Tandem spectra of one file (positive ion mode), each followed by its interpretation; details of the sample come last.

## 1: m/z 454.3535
(81.0702 36%) C6H9+
(93.0701 28%) C7H9+
(95.0858 43%) C7H11+
(119.0859 28%) C9H11+
(145.1017 42%) C11H13+
(239.1803 37%) C18H23+
(251.1798 67%)
(283.2059 42%)
(347.2738 29%)
(365.2845 100%) C26H37O+
(366.2885 27%)
(383.2941 86%) C26H39O2+
(401.3058 47%) C26H41O3+
(419.3172 27%) C26H43O4+
Call: Ion C26H48NO5+, likely [M+NH4]+ of C26H44O5; structure open. Class: Steroids and steroid derivatives. tR 3.9 min.

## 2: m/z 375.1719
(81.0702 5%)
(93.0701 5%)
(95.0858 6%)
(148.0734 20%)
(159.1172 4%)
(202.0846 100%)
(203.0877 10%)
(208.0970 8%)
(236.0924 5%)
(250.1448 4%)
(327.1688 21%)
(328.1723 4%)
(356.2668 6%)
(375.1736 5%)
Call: Losses from the precursor: CH4S to 327.1688. By mass alone: 95.0858 C7H11+. tR 3.8 min.

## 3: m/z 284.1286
(71.0859 6%) C5H11+
(81.0701 9%) C6H9+
(91.8878 6%)
(95.0858 8%) C7H11+
(105.0702 6%) C8H9+
(107.0855 8%) C8H11+
(117.0702 17%) C9H9+
(119.0859 13%) C9H11+
(121.1016 6%) C9H13+
(133.1015 7%) C10H13+
(152.0713 7%) C8H10NO2+
(180.0660 100%) C9H10NO3+
(181.0694 13%)
(203.1799 6%)
Call: Ion C17H18NO3+, likely [M+H]+ of C17H17NO3; structure open. tR 3.8 min.

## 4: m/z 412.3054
(81.0702 11%) C6H9+
(107.0857 7%) C8H11+
(121.1015 8%) C9H13+
(131.0860 10%) C10H11+
(133.1017 7%) C10H13+
(159.1169 9%) C12H15+
(171.1169 9%) C13H15+
(228.1057 49%)
(299.2016 14%) C20H27O2+
(323.2376 13%) C23H31O+
(341.2480 100%) C23H33O2+
(342.2516 28%)
(359.2590 32%) C23H35O3+
(360.2618 13%)
Call: Tentatively Norcholic acid, CC(CC(=O)O)C1CCC2C3C(O)CC4CC(O)CCC4(C)C3CC(O)C12C (C23H38O5, [M+NH4]+). tR 4.0 min.
Ranked candidates for C23H38O5 [M+NH4]+: Norcholic acid, CC(CC(=O)O)C1CCC2C3C(O)CC4CC(O)CCC4(C)C3CC(O)C12C, p=0.51; CC(CCC(=O)O)C1CCC2C1C(O)CC1C2C(O)CC2CC(O)CCC21C, p=0.08; CC(CCC(=O)O)C1CCC2C3C(O)CC4CC(O)CCC4C3CC(O)C12C, p=0.05; Noravicholic acid, CC(CC(=O)O)C1C(O)CC2C3C(O)CC4CC(O)CCC4(C)C3CCC21C, p=0.04; CC(CCC(=O)O)C1C(O)CC2C1CCC1C2C(O)CC2CC(O)CCC21C, p=0.04; not listed, p=0.28

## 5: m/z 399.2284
(107.0494 30%) C7H7O+
(108.0810 14%) C7H10N+
(126.0918 4%)
(150.0917 13%) C9H12NO+
(168.1023 100%) C9H14NO2+
(169.1056 11%)
(274.1443 14%) C16H20NO3+
(275.1758 16%) C16H23N2O2+
(293.1864 39%) C16H25N2O3+
(294.1899 8%)
Call: Ion C23H31N2O4+, likely [M+H]+ of C23H30N2O4; structure open. tR 3.8 min.

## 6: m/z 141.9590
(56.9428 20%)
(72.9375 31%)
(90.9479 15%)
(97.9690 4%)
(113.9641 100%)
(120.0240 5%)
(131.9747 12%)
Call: Likely inorganic or metal-containing ion. tR 3.9 min.

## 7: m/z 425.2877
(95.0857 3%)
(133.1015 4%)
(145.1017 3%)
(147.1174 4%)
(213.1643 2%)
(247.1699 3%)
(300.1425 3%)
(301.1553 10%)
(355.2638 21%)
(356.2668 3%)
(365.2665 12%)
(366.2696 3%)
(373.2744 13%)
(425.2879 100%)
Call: Ion C22H42NaO6+, likely [M+Na]+ of C22H42O6; structure open. tR 4.0 min.

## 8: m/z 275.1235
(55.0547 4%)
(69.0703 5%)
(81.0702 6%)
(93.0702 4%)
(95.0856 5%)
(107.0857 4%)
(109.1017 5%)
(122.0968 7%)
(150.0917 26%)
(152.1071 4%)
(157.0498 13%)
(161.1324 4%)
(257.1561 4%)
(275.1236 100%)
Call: By mass alone: 161.1324 C12H17+, 150.0917 C9H12NO+, 122.0968 C8H12N+, 109.1017 C8H13+, 95.0856 C7H11+, 93.0702 C7H9+, 81.0702 C6H9+, 69.0703 C5H9+, 55.0547 C4H7+. tR 3.9 min.

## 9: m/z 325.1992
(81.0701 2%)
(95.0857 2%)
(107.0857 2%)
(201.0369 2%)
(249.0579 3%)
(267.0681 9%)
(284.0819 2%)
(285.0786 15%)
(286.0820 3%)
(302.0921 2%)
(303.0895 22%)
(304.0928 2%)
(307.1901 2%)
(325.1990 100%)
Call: The ion is C16H30NaO5+. Another ion of the same compound would help confirm this. tR 3.9 min.

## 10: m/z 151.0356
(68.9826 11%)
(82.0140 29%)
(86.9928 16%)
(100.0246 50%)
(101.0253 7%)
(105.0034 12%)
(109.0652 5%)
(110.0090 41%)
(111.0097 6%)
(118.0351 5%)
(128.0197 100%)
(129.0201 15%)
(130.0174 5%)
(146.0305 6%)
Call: Reads as magnesium adduct ion (MgC5H7N2O2+). tR 4.0 min.

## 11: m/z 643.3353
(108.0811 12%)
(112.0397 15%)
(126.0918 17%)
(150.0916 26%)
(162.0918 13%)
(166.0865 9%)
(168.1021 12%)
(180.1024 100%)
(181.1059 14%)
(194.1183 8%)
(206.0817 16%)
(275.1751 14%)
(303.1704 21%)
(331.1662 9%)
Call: By mass alone: 150.0916 C9H12NO+, 126.0918 C7H12NO+, 112.0397 C5H6NO2+, 108.0811 C7H10N+. tR 3.8 min.

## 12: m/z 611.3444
(108.0810 14%) C7H10N+
(126.0918 4%) C7H12NO+
(150.0917 33%) C9H12NO+
(151.0950 4%)
(166.0866 3%)
(168.1022 100%) C9H14NO2+
(169.1056 11%)
(180.1024 13%) C10H14NO2+
(275.1758 18%) C16H23N2O2+
(276.1794 4%)
(293.1864 47%) C16H25N2O3+
(294.1900 10%)
Call: Best ion formula, uncertain: C33H47N4O7+. Class: Tetrapyrroles and derivatives. tR 3.9 min.

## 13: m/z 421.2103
(67.0547 15%) C5H7+
(71.0860 13%) C5H11+
(81.0702 27%) C6H9+
(95.0857 13%) C7H11+
(97.1014 13%) C7H13+
(123.1172 17%) C9H15+
(125.0966 15%) C8H13O+
(155.1071 19%) C9H15O2+
(159.1171 12%) C12H15+
(173.1177 17%) C9H17O3+
(189.1128 17%) C9H17O4+
(195.1386 16%) C12H19O2+
(277.2167 32%)
(421.2103 100%) C23H30N2NaO4+ precursor
Call: Ion C23H30N2NaO4+, likely [M+Na]+ of C23H30N2O4; structure open. Another ion of the same compound would help confirm this. tR 3.8 min.

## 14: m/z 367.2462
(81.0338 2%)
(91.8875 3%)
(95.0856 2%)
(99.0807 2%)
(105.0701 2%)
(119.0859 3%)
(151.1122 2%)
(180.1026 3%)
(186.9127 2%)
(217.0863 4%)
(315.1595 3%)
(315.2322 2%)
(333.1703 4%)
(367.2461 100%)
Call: By mass alone: 151.1122 C10H15O+, 119.0859 C9H11+, 105.0701 C8H9+, 99.0807 C6H11O+, 95.0856 C7H11+, 81.0338 C5H5O+. tR 3.8 min.

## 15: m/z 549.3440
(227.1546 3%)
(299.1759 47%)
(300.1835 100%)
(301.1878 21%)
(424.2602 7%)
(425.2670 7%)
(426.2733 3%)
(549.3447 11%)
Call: Candidate ion formulas, none certain: C32H45N4O4+ (92% of fragment height). tR 3.8 min.

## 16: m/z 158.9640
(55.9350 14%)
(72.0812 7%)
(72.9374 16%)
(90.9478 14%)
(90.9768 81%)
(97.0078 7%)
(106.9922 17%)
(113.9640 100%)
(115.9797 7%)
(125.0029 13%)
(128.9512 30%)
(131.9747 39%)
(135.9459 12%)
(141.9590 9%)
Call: Likely inorganic or metal-containing ion. tR 4.0 min.

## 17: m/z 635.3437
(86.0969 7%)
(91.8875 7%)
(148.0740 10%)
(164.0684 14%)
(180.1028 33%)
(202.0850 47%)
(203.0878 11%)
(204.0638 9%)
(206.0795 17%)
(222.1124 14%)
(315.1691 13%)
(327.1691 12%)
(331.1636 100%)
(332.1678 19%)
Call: By mass alone: 86.0969 C5H12N+. tR 3.9 min.

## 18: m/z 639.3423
(168.0659 7%) C8H10NO3+
(180.1024 100%) C10H14NO2+
(181.1057 12%)
(301.1553 4%) C17H21N2O3+
(303.1707 17%) C17H23N2O3+
(347.1608 31%) C18H23N2O5+
(348.1642 8%)
Call: Ion C34H47N4O8+, likely [M+H]+ of C34H46N4O8; structure open. Class: Tetrapyrroles and derivatives. tR 3.9 min.

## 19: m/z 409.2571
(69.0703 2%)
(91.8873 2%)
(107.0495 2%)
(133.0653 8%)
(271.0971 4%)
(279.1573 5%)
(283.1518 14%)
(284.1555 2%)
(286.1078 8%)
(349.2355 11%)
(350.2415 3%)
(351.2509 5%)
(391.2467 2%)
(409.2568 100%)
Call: Losses from the precursor: H2O to 391.2467, C2H4O2 to 349.2355. By mass alone: 107.0495 C7H7O+, 69.0703 C5H9+. tR 3.9 min.

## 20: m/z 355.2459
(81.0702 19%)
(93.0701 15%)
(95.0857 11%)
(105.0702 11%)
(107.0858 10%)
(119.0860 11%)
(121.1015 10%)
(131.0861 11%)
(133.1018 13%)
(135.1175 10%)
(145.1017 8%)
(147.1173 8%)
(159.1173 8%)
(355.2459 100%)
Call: By mass alone: 159.1173 C12H15+, 147.1173 C11H15+, 145.1017 C11H13+, 135.1175 C10H15+, 133.1018 C10H13+, 131.0861 C10H11+, 121.1015 C9H13+, 119.0860 C9H11+, 107.0858 C8H11+, 105.0702 C8H9+, 95.0857 C7H11+, 93.0701 C7H9+, 81.0702 C6H9+. Candidate ion formulas, none certain: C24H35S+ (92% of fragment height); C18H36NaO5+ (96% of fragment height). tR 3.8 min.

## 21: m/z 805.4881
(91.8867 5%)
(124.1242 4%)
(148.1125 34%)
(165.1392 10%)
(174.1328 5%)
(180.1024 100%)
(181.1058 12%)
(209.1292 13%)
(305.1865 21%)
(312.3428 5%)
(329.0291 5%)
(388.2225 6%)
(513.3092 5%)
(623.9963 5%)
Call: By mass alone: 165.1392 C10H17N2+, 148.1125 C10H14N+. tR 4.0 min.

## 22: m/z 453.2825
(81.0701 3%) C6H9+
(93.0702 3%) C7H9+
(95.0857 5%) C7H11+
(109.1014 4%) C8H13+
(119.0859 3%) C9H11+
(145.1015 4%) C11H13+
(159.1167 2%) C12H15+
(180.1023 4%)
(351.2508 12%) C19H36NaO4+
(352.2536 2%)
(375.2518 7%) C21H36NaO4+
(393.2620 12%) C21H38NaO5+
(394.2660 3%)
(453.2827 100%) C23H42NaO7+ precursor
Call: Best ion formula, uncertain: C23H42NaO7+. tR 4.0 min.

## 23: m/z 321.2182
(70.0655 12%) C4H8N+
(83.0858 4%) C6H11+
(126.0917 9%) C7H12NO+
(136.1127 32%) C9H14N+
(178.0326 42%)
(178.1228 8%) C11H16NO+
(196.1340 100%) C11H18NO2+
(197.1374 15%)
(243.1132 35%)
(244.1166 7%)
(261.1966 18%) C16H25N2O+
(275.0853 10%)
(289.1187 13%)
(321.2191 14%) C18H29N2O3+ precursor
Call: Best ion formula, uncertain: C18H29N2O3+. A better scan would help confirm this. tR 3.8 min.

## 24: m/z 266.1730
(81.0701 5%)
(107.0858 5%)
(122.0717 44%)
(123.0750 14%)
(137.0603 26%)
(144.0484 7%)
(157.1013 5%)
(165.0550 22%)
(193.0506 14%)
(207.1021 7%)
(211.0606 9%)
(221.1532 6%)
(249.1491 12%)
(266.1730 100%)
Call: By mass alone: 81.0701 C6H9+. tR 3.8 min.

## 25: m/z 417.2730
(81.0702 9%) C6H9+
(91.8874 5%)
(95.0856 7%) C7H11+
(107.0495 4%) C7H7O+
(109.1017 6%) C8H13+
(124.0760 5%) C7H10NO+
(132.0119 9%)
(133.1018 5%) C10H13+
(159.1172 5%) C12H15+
(193.1230 4%) C12H17O2+
(230.1213 22%)
(231.1250 4%)
(302.1432 6%)
(417.2734 100%) C22H38N2NaO4+ precursor
Call: The ion is C22H38N2NaO4+. Another ion of the same compound would help confirm this. tR 3.9 min.

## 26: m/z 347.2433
(67.0546 28%) C5H7+
(81.0702 54%) C6H9+
(93.0700 19%) C7H9+
(95.0857 43%) C7H11+
(107.0858 22%) C8H11+
(109.1015 32%) C8H13+
(119.0859 20%) C9H11+
(121.1015 32%) C9H13+
(133.1016 23%) C10H13+
(135.1173 22%) C10H15+
(275.2010 71%) C18H27O2+
(276.2046 21%)
(293.2116 100%) C18H29O3+
(294.2152 26%)
Call: Ion C18H35O6+, likely [M+H]+ of C18H34O6; structure open. Class: Fatty Acyls. tR 3.8 min.
Ranked candidates for C18H34O6 [M+H]+: Phloionic acid, O=C(O)CCCCCCCC(O)C(O)CCCCCCCC(=O)O, p=0.30; not listed, p=0.70

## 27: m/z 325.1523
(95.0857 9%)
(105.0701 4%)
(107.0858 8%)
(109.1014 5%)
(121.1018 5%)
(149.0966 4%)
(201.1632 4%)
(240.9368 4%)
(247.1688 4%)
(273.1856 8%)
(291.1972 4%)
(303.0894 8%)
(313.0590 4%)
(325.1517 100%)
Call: The ion is C17H22N2NaO3+. Another ion of the same compound would help confirm this. tR 4.0 min.

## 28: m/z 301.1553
(81.0700 6%) C6H9+
(93.0701 7%) C7H9+
(95.0856 5%) C7H11+
(107.0857 6%) C8H11+
(121.1016 15%) C9H13+
(124.0760 7%) C7H10NO+
(133.1015 5%) C10H13+
(135.1171 6%) C10H15+
(180.1024 25%) C10H14NO2+
(249.1853 58%)
(267.1959 6%)
(273.1599 17%) C16H21N2O2+
(274.1635 5%)
(301.1551 100%) C17H21N2O3+ precursor
Call: Best ion formula, uncertain: C17H21N2O3+. May be an in-source fragment. tR 3.9 min.

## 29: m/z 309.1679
(67.0547 11%) C5H7+
(81.0702 23%) C6H9+
(93.0700 13%) C7H9+
(95.0856 19%) C7H11+
(107.0857 8%) C8H11+
(109.1015 12%) C8H13+
(121.1016 15%) C9H13+
(131.0859 8%) C10H11+
(133.1016 8%) C10H13+
(147.0444 24%) C9H7O2+
(225.0913 16%)
(275.2009 33%)
(293.2116 46%)
(309.1677 100%) C15H26NaO5+ precursor
Call: Best ion formula, uncertain: C15H26NaO5+. tR 3.8 min.

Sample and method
MS platform: maXis II
Run type: standard
Study: Foodomics - Workshop Dataset
